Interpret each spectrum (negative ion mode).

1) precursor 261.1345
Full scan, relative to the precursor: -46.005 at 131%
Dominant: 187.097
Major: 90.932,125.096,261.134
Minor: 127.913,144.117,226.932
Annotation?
The ion is C12H21O6-. Observed at 5.7 min. CE 25.

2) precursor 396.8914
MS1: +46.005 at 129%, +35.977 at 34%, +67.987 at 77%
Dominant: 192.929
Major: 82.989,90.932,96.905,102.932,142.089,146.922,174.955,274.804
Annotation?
Likely inorganic or metal-containing ion. Observed at 5.8 min. CE 25.

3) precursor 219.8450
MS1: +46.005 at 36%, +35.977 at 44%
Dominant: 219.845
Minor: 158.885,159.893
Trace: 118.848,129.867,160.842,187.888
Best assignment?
Likely inorganic or metal-containing ion. Observed at 5.8 min. CE 25.

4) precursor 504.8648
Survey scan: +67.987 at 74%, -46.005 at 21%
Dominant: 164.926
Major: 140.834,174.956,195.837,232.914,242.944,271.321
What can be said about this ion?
Likely inorganic or metal-containing ion. Observed at 5.8 min. CE 25.

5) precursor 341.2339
Dominant: 297.243 [C18H33O3- loss of CO2]
Minor: 75.007,115.919,213.253,222.840,235.987
What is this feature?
Tentative composition C19H33O5-. The spectrum may be mixed. Observed at 5.8 min. CE 25.

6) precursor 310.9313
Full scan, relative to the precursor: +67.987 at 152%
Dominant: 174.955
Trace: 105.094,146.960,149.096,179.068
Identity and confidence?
Likely inorganic or metal-containing ion. Observed at 5.8 min. CE 25.

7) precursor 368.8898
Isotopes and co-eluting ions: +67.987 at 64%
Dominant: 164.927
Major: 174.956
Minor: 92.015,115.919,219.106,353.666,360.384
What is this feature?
Likely inorganic or metal-containing ion. Observed at 5.8 min. CE 25.

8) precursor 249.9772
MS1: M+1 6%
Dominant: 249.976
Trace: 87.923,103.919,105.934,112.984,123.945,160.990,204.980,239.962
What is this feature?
Likely inorganic or metal-containing ion. Observed at 5.8 min. CE 25.

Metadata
Organism or sample type: Homo sapiens
Instrument: Thermo Q Exactive Orbitrap
Sample: a blank or control run
Extract: methanol-chloroform lipid extraction
Method: negative ion mode
Medium: DMEM with 10% fetal bovine serum
Strain: RCC4
Genotype: control shRNA (shNC)
Material: renal cancer cells
Data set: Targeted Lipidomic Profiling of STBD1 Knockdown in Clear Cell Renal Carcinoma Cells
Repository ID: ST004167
